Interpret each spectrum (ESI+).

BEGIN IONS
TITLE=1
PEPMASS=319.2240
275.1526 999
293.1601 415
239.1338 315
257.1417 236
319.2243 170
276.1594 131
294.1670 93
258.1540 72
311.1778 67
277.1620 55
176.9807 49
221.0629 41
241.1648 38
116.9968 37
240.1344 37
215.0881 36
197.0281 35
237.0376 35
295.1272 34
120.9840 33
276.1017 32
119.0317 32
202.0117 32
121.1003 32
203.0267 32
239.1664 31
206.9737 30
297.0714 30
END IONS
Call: The ion is C18H32NaO3+. Another ion of the same compound would help confirm this. Much of the strong signal is not assigned to this ion. Eluted at 7.0 min.

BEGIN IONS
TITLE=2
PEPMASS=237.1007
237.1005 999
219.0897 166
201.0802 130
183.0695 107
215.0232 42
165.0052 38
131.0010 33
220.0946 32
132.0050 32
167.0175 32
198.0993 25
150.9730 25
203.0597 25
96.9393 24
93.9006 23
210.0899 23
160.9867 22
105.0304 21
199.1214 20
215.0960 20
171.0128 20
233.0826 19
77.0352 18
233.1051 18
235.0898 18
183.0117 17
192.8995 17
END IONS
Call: Neutral losses: H2O to 219.0897, HCN to 210.0899, 2 H2O to 201.0802, 3 H2O to 183.0695. Formula: undetermined. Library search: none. Eluted at 5.2 min.

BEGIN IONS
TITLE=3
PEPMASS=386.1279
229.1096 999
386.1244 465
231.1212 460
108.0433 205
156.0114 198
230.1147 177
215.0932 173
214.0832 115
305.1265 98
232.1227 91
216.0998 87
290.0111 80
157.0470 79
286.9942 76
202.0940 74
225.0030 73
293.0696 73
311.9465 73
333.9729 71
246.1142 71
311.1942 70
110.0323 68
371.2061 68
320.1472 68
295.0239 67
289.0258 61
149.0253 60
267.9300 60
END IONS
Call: Likely formula C18H19N5O3S ([M+H]+, ion C18H20N5O3S+). (p = 0.76). Eluted at 5.4 min.
Assigned peaks: 108.0433 C4H4N4+•; 156.0114 C6H6NO2S+; 202.0940 C6H12N5O3+; 215.0932 C11H11N4O+; 231.1212 C15H19S+; 293.0696 C12H13N4O3S+; 386.1244 C18H20N5O3S+ (precursor)
Chance of each structure for C18H19N5O3S [M+H]+: 10% COc1ccc(C)c(Nc2nccnc2NS(=O)(=O)c2cccc(N)c2)c1; 3% Nc1ccc(S(=O)(=O)Nc2nc3ccccc3nc2N2CCOCC2)cc1; 87% not listed

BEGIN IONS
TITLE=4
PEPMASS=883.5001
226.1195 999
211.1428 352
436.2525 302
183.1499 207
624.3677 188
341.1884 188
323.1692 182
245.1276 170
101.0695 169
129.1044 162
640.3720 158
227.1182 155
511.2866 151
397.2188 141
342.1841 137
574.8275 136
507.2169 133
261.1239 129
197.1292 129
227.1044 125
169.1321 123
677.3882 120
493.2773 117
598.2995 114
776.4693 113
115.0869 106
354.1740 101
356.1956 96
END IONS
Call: Small ions: 115.0869 C5H11N2O+. Formula: undetermined. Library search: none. Eluted at 5.1 min.

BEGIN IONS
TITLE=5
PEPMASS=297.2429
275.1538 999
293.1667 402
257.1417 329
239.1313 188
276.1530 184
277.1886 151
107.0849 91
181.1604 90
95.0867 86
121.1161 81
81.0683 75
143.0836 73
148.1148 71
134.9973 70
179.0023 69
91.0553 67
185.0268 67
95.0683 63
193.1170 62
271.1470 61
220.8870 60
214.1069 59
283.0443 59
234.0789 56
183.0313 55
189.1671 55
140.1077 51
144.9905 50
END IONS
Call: Tentative composition C18H33O3+. A better scan would help confirm this. Much of the strong signal is not assigned to this ion. Eluted at 7.0 min.

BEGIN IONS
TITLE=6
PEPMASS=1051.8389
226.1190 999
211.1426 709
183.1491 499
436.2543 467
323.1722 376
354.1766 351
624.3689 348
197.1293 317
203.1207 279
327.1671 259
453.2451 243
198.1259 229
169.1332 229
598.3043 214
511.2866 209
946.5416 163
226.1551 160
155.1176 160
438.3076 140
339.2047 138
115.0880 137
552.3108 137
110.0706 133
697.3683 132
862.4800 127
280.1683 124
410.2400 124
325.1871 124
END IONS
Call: Small ions: 110.0706 C5H8N3+. Formula: undetermined. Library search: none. Eluted at 5.2 min.

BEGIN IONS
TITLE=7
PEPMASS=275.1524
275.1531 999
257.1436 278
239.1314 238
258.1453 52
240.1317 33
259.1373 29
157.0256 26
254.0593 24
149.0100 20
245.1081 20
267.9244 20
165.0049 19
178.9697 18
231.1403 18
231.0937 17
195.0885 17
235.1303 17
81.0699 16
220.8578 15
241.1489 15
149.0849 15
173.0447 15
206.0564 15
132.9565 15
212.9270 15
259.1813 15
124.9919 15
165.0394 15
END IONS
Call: Neutral losses: 2 H2O to 239.1314. Small ions: 81.0699 C6H9+. Formula: undetermined. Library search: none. Eluted at 7.0 min.

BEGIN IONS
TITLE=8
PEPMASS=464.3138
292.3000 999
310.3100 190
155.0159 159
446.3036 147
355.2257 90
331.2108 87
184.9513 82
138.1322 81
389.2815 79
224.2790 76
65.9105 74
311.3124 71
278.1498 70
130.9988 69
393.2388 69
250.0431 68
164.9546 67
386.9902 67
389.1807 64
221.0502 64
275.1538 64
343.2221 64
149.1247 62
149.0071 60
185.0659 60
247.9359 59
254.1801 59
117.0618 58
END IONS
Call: Likely the lipid LPE O-18:2 (C23H46NO6P, [M+H]+). (p = 0.76). Eluted at 6.8 min.
Assigned peaks: 292.3000 C20H38N+; 310.3100 C20H40NO+; 355.2257 C16H36O6P+; 389.2815 C21H42O4P+; 393.2388 C19H38O6P+; 446.3036 C23H45NO5P+

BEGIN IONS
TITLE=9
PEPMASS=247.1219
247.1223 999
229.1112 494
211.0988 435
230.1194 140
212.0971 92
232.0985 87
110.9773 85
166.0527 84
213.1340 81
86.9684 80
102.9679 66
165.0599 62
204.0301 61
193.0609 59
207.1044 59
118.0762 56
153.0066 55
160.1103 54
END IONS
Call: Neutral losses: H2O to 229.1112, H2S to 213.1340. Formula: undetermined. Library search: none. Eluted at 6.1 min.

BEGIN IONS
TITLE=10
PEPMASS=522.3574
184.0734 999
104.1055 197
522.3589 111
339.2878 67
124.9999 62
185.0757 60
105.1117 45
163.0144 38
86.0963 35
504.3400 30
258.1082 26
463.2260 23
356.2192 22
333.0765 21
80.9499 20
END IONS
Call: The ion is C26H53NO7P+. A better scan would help confirm this. (p = 0.97). Eluted at 6.7 min.
Assigned peaks: 124.9999 C2H6O4P+; 184.0734 C5H15NO4P+; 339.2878 C21H39O3+; 522.3589 C26H53NO7P+ (precursor)

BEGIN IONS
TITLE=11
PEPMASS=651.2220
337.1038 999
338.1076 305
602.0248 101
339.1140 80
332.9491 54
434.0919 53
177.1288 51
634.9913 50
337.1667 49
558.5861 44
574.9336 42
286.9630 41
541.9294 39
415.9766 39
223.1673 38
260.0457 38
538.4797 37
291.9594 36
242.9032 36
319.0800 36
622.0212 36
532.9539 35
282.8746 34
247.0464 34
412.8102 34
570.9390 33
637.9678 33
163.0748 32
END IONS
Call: Tentative composition C36H36NaO10+. A better scan would help confirm this. (p = 0.71). Eluted at 4.5 min.
Assigned peaks: 337.1038 C18H18NaO5+

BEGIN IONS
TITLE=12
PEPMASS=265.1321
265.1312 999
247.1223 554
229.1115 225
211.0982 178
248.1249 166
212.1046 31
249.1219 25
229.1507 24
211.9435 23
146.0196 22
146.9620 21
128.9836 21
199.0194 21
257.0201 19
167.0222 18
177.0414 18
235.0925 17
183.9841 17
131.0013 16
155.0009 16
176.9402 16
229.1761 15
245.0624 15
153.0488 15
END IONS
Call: Neutral losses: H2O to 247.1223, 2 H2O to 229.1115. Formula: undetermined. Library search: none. Eluted at 6.1 min.

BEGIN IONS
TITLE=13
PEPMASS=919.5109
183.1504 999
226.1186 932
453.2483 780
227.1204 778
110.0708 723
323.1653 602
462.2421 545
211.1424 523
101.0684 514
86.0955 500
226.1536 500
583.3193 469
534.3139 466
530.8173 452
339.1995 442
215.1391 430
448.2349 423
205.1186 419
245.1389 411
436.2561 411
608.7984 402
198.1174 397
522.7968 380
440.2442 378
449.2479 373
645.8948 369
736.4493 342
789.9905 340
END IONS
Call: Tentative composition C51H67N8O8+. A better scan would help confirm this. (p = 0.75). Eluted at 4.8 min.
Assigned peaks: 86.0955 C5H12N+; 110.0708 C5H8N3+; 215.1391 C10H19N2O3+; 226.1186 C10H16N3O3+; 226.1536 C9H18N6O+•; 323.1653 C21H23O3+; 436.2561 C21H34N5O5+
Chance of each structure for C51H66N8O8 [M+H]+: 6% CCn1c(-c2cnccc2COC)c2c3cc(ccc31)-c1cc(O)cc(c1)CC(NC(=O)C(C(C)C)N(C)C(=O)C1CCN(C(=O)C3CN3C)C1)C(=O)N1CCCC(N1)C(=O)OCC(C)(C)C2; 5% CCn1c(-c2cccnc2C(C)OC)c2c3cc(ccc31)-c1cc(O)cc(c1)CC(NC(=O)C(C(C)C)N(C)C(=O)C1CCN(C(=O)C3CN3)C1)C(=O)N1CCCC(N1)C(=O)OCC(C)(C)C2; 4% C=NCCC(=O)N1CCC(C(=O)N(C)C(C(=O)NC2Cc3cc(O)cc(c3)-c3ccc4c(c3)c(c(-c3cnccc3COC)n4CC)CC(C)(C)COC(=O)C3CCCN(N3)C2=O)C(C)C)C1; 4% CCn1c(-c2cnccc2COC)c2c3cc(ccc31)-c1cc(O)cc(c1)CC(NC(=O)C(C(C)C)N(C)C(=O)C1CCN(C(=O)C3CN3)CC1)C(=O)N1CCCC(N1)C(=O)OCC(C)(C)C2; 4% CCn1c(-c2cnccc2COC)c2c3cc(ccc31)-c1cc(O)cc(c1)CC(NC(=O)C(C(C)C)N(C)C(=O)C1CCN(C(=O)N3CC3C)C1)C(=O)N1CCCC(N1)C(=O)OCC(C)(C)C2; 77% not listed

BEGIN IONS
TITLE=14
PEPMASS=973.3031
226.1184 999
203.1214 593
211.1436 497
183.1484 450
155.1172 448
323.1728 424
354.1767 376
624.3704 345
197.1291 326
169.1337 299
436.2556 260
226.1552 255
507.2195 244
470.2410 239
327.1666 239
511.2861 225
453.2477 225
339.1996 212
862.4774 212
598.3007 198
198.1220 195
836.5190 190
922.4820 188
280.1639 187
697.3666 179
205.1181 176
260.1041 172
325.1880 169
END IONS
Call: Small ions: 169.1337 C9H17N2O+. Formula: undetermined. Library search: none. Eluted at 5.2 min.

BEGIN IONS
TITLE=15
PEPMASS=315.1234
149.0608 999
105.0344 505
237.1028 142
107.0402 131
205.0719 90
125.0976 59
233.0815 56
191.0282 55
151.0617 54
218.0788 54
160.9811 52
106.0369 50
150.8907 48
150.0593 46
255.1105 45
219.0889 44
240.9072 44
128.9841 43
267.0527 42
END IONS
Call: The ion is C18H19O5+. A better scan would help confirm this. Eluted at 5.1 min.

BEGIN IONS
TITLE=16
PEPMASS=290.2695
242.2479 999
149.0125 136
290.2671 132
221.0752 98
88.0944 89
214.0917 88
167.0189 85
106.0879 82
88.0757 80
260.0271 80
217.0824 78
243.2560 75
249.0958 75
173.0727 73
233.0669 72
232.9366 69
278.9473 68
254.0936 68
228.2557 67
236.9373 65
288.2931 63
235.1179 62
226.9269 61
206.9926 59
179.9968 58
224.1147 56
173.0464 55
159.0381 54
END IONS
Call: Tentative composition C16H36NO3+. (p = 0.66). Eluted at 5.4 min.
Assigned peaks: 88.0757 C4H10NO+; 242.2479 C15H32NO+; 290.2671 C16H36NO3+ (precursor)

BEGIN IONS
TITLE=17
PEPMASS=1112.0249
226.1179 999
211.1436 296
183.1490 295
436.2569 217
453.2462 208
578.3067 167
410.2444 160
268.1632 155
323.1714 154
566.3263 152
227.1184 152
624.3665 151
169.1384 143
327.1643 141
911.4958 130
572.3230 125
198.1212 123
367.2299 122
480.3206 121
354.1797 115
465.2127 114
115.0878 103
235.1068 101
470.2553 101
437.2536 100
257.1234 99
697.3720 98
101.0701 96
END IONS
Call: Small ions: 101.0701 C4H9N2O+. Formula: undetermined. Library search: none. Eluted at 5.4 min.

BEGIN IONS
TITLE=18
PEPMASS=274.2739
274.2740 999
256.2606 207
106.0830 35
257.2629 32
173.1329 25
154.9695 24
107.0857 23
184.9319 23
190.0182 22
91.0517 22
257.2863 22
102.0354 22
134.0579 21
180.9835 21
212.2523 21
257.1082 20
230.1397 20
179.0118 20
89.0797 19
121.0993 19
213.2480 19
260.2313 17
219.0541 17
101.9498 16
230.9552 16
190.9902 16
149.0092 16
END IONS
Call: Tentative composition C16H36NO2+. Eluted at 5.3 min.

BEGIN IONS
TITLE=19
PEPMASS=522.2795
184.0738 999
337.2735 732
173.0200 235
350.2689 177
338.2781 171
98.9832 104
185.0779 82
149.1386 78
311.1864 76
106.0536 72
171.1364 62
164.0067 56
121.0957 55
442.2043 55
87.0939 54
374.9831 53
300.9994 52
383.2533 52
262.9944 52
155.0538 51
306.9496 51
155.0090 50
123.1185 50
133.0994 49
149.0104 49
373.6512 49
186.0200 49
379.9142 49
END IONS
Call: Tentative composition C24H45NO9P+. A better scan would help confirm this. (p = 0.78). Eluted at 6.2 min.
Assigned peaks: 98.9832 H4O4P+; 173.0200 C3H10O6P+; 184.0738 C5H15NO4P+; 262.9944 C8H8O8P+; 311.1864 C17H27O5+; 337.2735 C21H37O3+; 350.2689 C21H36NO3+

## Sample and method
Source: Homo sapiens
Mass spectrometer: maXis
Clinical group: healthy
Material: breast milk
Extract: methanol-water (4:1)
Method: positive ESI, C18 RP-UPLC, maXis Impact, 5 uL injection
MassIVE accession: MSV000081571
